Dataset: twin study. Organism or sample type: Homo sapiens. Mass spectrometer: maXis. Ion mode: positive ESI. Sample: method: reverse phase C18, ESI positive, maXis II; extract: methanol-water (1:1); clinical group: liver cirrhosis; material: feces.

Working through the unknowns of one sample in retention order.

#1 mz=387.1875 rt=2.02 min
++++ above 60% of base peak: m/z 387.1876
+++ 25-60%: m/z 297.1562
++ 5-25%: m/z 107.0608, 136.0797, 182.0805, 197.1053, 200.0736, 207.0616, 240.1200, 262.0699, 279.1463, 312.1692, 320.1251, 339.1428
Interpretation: By mass alone: 107.0608 C6H7N2+.

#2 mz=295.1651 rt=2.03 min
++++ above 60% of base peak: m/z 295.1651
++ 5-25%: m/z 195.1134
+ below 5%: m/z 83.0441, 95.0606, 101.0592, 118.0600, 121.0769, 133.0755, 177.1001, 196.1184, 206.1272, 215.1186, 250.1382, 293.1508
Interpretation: Best ion formula, uncertain: C15H23N2O4+.

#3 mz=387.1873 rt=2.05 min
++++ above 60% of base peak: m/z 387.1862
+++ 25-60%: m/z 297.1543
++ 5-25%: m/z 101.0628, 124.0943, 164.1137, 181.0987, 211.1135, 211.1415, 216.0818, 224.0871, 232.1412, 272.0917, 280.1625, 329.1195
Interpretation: Unknown.

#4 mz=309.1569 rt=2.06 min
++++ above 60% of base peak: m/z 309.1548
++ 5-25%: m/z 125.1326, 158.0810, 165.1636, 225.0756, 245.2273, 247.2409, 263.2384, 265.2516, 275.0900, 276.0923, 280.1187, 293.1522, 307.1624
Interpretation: By mass alone: 158.0810 C7H12NO3+, 125.1326 C9H17+.

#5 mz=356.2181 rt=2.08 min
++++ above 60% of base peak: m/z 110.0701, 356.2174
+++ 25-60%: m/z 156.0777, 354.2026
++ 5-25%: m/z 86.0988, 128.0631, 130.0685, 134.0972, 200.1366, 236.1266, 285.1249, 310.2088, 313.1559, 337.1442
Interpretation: Best ion formula, uncertain: C17H30N3O5+. A better scan would help confirm this.

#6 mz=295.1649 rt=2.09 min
++++ above 60% of base peak: m/z 295.1661 [C15H23N2O4+ precursor]
++ 5-25%: m/z 133.0743, 195.1124 [C10H15N2O2+]
+ below 5%: m/z 83.0493 [C5H7O+], 86.0963 [C5H12N+], 95.0594 [C5H7N2+], 101.0582, 121.0758 [C7H9N2+], 131.0645, 136.0651, 149.1069 [C9H13N2+], 177.1035, 196.1143, 197.1367
Interpretation: C15H23N2O4+; most likely C15H22N2O4 as [M+H]+. No structure assigned. A better scan would help confirm this. (p = 0.86).
Possible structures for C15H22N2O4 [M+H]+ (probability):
H-Leu-Tyr-OH, CC(C)CC(N)C(=O)NC(Cc1ccc(O)cc1)C(=O)O, p=12%
Ile-Tyr, CCC(C)C(N)C(=O)NC(Cc1ccc(O)cc1)C(=O)O, p=7%
other, p=81%

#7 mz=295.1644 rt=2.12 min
++++ above 60% of base peak: m/z 295.1641 [C15H23N2O4+ precursor]
++ 5-25%: m/z 195.1128 [C10H15N2O2+]
+ below 5%: m/z 86.0967 [C5H12N+], 95.0597 [C5H7N2+], 101.0574, 133.0525, 133.0765 [C8H9N2+], 136.0596 [C4H10NO4+], 162.0398, 164.0736, 180.0983, 182.0816 [C9H12NO3+], 196.1155, 197.1238
Interpretation: Best ion formula, uncertain: C15H23N2O4+. (p = 0.61)

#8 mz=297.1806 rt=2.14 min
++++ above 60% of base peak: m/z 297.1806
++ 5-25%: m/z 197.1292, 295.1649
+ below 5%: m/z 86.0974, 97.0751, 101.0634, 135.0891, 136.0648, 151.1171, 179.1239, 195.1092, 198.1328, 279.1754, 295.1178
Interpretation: Best ion formula, uncertain: C15H25N2O4+. A better scan would help confirm this.

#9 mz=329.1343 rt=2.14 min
++++ above 60% of base peak: m/z 279.0974 [C13H15N2O5+ loss of CH6O2]
+++ 25-60%: m/z 161.0706 [C9H9N2O+], 280.1005, 329.1322 [C14H21N2O7+ precursor]
++ 5-25%: m/z 149.0689, 163.0884, 165.0644 [C8H9N2O2+], 187.0853 [C11H11N2O+], 207.0743, 210.1091, 211.0679, 226.0964, 233.0923 [C12H13N2O3+ loss of C2H8O4], 235.1066 [C12H15N2O3+ loss of C2H6O4]
Interpretation: C14H21N2O7+; most likely C14H20N2O7 as [M+H]+. No structure assigned. (p = 0.88).
Possible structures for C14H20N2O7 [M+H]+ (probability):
CC=C(NC1=C(OC)C(=NCC(=O)O)CC(O)(CO)C1)C(=O)O, p=21%
COC1=C(NC(C(=O)O)C(C)O)C=C(CO)CC1=NCC(=O)O (in silico), p=7%
other, p=72%

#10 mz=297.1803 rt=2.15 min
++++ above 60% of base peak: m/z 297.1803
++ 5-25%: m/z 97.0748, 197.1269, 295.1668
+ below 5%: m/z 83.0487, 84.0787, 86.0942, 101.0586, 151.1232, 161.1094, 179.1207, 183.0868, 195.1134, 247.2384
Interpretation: Best ion formula, uncertain: C15H25N2O4+. A better scan would help confirm this.

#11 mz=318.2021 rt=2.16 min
++++ above 60% of base peak: m/z 159.1126 [C7H15N2O2+]
+++ 25-60%: m/z 102.0917 [C5H12NO+], 187.1090 [C11H13N3+•], 316.2161
++ 5-25%: m/z 84.0792, 160.1159, 179.0689, 187.1318 [C10H19O3+], 193.0950, 199.1703, 200.0602, 203.1431, 275.1040, 318.1984 [C14H28N3O5+ precursor]
Interpretation: C14H28N3O5+; most likely C14H27N3O5 as [M+H]+. No structure assigned. A better scan would help confirm this. (p = 0.83).
Possible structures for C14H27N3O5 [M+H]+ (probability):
Ser-Ile-Val, CCC(C)C(NC(=O)C(N)CO)C(=O)NC(C(=O)O)C(C)C, p=21%
Ser-Leu-Val, CC(C)CC(NC(=O)C(N)CO)C(=O)NC(C(=O)O)C(C)C, p=15%
Leu-Ser-Val, CC(C)CC(N)C(=O)NC(CO)C(=O)NC(C(=O)O)C(C)C, p=3%
other, p=61%

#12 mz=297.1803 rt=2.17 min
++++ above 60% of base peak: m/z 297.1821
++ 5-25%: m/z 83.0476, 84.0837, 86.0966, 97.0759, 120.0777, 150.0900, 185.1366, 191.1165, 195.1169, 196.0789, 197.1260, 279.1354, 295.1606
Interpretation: By mass alone: 97.0759 C5H9N2+, 86.0966 C5H12N+. Often a marker: 86.0966 (leucine or isoleucine immonium); isomers are possible.

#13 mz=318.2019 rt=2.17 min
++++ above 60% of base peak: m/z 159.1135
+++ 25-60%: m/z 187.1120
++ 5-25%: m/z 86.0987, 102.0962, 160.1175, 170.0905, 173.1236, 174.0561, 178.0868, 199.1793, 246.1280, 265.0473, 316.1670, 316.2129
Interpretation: Best ion formula, uncertain: C14H28N3O5+. A better scan would help confirm this.

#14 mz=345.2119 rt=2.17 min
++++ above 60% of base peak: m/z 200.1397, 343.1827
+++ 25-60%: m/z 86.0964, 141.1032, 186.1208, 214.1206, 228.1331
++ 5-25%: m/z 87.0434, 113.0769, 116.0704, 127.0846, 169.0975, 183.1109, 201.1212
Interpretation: Best ion formula, uncertain: C15H29N4O5+. A better scan would help confirm this.

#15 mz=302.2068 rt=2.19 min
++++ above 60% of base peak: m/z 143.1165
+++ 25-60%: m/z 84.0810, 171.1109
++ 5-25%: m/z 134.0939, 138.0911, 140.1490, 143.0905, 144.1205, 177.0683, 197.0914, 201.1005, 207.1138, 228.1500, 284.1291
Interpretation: Ion formula C14H28N3O4+; adduct and structure open. A better scan would help confirm this.

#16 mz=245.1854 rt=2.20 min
++++ above 60% of base peak: m/z 86.0962 [C5H12N+]
++ 5-25%: m/z 87.1002, 245.1842 [C12H25N2O3+ precursor]
+ below 5%: m/z 79.0554, 96.0444 [C5H6NO+], 103.0541, 107.0508, 132.1014, 149.0563
Interpretation: [M+H]+ of C12H24N2O3; a weak lead is H-Leu-Ile-OH, CCC(C)C(NC(=O)C(N)CC(C)C)C(=O)O or something close to it. Class: Carboxylic acids and derivatives. (p = 0.51).
Possible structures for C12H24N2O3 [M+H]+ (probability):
Isoleucylisoleucine, CCC(C)C(N)C(=O)NC(C(=O)O)C(C)CC, p=6%
Leucylleucine, CC(C)CC(N)C(=O)NC(CC(C)C)C(=O)O, p=5%
H-Leu-Ile-OH, CCC(C)C(NC(=O)C(N)CC(C)C)C(=O)O, p=5%
H-Ile-Leu-OH, CCC(C)C(N)C(=O)NC(CC(C)C)C(=O)O, p=4%
other, p=80%

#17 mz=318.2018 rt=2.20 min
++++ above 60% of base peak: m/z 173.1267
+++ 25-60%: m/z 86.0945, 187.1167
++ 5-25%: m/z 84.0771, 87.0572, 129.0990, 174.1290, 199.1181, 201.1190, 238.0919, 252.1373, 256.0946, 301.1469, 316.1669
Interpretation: Best ion formula, uncertain: C14H28N3O5+. A better scan would help confirm this. Some main peaks are unassigned, so the spectrum may be mixed.

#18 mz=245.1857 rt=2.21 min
++++ above 60% of base peak: m/z 86.0960 [C5H12N+]
++ 5-25%: m/z 79.0538 [C6H7+], 87.0918 [C4H11N2+], 96.0426, 103.0540 [C8H7+], 107.0470, 131.0487 [C9H7O+], 245.1837 [C12H25N2O3+ precursor]
+ below 5%: m/z 155.0737, 167.0951, 194.0849, 199.1795, 211.1427, 227.1812
Interpretation: C12H25N2O3+; most likely C12H24N2O3 as [M+H]+. No structure assigned. Class: Carboxylic acids and derivatives. (p = 0.90).
Possible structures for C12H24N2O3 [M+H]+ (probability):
Leucylleucine, CC(C)CC(N)C(=O)NC(CC(C)C)C(=O)O, p=26%
H-Leu-Ile-OH, CCC(C)C(NC(=O)C(N)CC(C)C)C(=O)O, p=13%
H-Ile-Leu-OH, CCC(C)C(N)C(=O)NC(CC(C)C)C(=O)O, p=3%
other, p=58%

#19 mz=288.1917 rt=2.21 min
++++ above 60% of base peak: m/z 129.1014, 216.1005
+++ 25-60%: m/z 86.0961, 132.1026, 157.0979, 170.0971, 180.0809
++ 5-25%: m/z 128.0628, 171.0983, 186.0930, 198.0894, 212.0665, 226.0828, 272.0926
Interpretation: Best ion formula, uncertain: C13H26N3O4+. A better scan would help confirm this.

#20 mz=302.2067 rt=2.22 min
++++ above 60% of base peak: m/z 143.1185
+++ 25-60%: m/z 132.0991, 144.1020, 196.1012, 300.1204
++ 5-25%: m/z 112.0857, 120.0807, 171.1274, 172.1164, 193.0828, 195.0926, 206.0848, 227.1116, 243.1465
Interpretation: Ion formula C14H28N3O4+; adduct and structure open. A better scan would help confirm this.

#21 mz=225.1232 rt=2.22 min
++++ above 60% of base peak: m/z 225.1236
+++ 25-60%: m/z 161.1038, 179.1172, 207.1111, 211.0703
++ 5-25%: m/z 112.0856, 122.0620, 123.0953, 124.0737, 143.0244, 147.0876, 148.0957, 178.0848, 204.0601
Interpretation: Best ion formula, uncertain: C11H17N2O3+.

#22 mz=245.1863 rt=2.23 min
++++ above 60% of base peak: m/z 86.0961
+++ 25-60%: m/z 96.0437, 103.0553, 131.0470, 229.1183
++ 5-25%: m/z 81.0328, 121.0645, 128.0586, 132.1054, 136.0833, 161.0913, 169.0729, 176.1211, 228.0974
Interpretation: Best ion formula, uncertain: C12H25N2O3+. A better scan would help confirm this.

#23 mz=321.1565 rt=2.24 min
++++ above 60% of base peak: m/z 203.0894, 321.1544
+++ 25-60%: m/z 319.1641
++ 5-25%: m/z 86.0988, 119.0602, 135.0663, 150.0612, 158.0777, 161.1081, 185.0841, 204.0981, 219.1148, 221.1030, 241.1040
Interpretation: By mass alone: 135.0663 C6H7N4+, 119.0602 C7H7N2+.

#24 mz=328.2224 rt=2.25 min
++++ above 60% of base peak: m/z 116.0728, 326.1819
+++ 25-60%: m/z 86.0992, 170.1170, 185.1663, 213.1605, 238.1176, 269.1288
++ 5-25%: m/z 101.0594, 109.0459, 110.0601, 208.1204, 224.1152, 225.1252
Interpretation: Ion formula C16H30N3O4+; adduct and structure open. A better scan would help confirm this. Some main peaks are unassigned, so the spectrum may be mixed.

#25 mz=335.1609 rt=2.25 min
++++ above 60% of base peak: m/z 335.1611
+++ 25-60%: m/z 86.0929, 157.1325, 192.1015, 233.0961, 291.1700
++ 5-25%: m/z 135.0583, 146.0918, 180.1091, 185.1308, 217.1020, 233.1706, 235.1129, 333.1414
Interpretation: Losses from the precursor: CO2 to 291.1700.

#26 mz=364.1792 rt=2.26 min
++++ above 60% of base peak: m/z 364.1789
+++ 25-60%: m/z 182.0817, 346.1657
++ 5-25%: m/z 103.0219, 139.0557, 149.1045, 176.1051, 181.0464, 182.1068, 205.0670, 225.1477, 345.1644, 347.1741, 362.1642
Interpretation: No confident match or formula.

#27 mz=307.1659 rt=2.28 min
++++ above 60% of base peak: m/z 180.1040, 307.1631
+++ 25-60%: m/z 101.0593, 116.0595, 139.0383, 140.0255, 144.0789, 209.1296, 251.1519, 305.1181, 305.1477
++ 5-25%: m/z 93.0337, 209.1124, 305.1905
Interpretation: By mass alone: 139.0383 C7H7O3+, 101.0593 C5H9O2+, 93.0337 C6H5O+.

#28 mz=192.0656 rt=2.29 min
++++ above 60% of base peak: m/z 146.0598 [C9H8NO+ loss of CH2O2]
++ 5-25%: m/z 128.0499 [C9H6N+ loss of CH2O2 + H2O], 132.0446 [C8H6NO+ loss of C2H4O2], 147.0627, 174.0546 [C10H8NO2+ loss of H2O]
+ below 5%: m/z 192.0649 [C10H10NO3+ precursor]
Interpretation: Likely (2-oxo-2,3-dihydro-1H-indol-3-yl)acetic acid, O=C(O)CC1C(O)=Nc2ccccc21 (C10H9NO3, [M+H]+). Class: Indoles and derivatives. (p = 0.78).
Possible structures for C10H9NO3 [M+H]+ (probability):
(2-oxo-2,3-dihydro-1H-indol-3-yl)acetic acid, O=C(O)CC1C(O)=Nc2ccccc21, p=78%
4-hydroxy-1,2-dihydroquinoline-2-carboxylic acid, O=C(O)C1C=C(O)c2ccccc2N1, p=3%
other, p=19%

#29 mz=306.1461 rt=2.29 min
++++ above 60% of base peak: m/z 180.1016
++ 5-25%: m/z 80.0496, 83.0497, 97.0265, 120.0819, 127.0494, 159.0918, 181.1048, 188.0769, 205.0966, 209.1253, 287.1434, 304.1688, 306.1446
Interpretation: By mass alone: 159.0918 C10H11N2+, 127.0494 C5H7N2O2+, 80.0496 C5H6N+.
